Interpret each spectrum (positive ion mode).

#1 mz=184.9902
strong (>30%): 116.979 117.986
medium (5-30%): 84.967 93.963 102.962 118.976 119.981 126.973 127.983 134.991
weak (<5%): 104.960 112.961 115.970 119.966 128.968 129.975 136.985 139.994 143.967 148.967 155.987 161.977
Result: Reads as inorganic or metal-containing ion. Confidence 0.80. It comes off at 9.1 min.

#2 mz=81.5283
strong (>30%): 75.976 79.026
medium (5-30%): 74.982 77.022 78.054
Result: Formula: undetermined. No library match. It comes off at 9.2 min.

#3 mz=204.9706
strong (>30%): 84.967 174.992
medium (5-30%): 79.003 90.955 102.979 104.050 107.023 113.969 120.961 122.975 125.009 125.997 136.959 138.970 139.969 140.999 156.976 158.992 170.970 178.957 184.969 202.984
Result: Formula: undetermined. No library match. It comes off at 9.4 min.

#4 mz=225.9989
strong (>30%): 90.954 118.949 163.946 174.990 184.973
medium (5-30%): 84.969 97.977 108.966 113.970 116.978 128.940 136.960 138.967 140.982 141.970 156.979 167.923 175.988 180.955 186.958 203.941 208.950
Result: Tentative formulas, best first: C9H8NO2S2+ (49% of fragment height). The first would be C9H7NO2S2 as [M+H]+. Under C9H8NO2S2+: fragment formulas: 184.973 C7H5O2S2+, 156.979 C6H5OS2+. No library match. It comes off at 9.4 min.

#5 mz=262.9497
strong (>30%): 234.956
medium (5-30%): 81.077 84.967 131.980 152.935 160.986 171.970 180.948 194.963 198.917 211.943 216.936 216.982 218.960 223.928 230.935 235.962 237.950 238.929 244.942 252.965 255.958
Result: Tentative composition C9H5Cl2O5+. Confidence 0.58. It comes off at 10.5 min.
Assigned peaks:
  180.948: C5H3Cl2O3+ (loss of C4H2O2)
  234.956: C8H5Cl2O4+ (loss of CO)
  244.942: C9H3Cl2O4+ (loss of H2O)

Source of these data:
Organism: Mus musculus
Instrument: impact
Extract: organic (dichloromethane:methanol 3:1)
Time: 8 weeks post-infection
Material: ear tissue, lesion site or matched center
Treatment: Leishmania major infection
Project: Leishmania major ear infection Apr 2017
Keywords: cutaneous leishmaniasis, ear
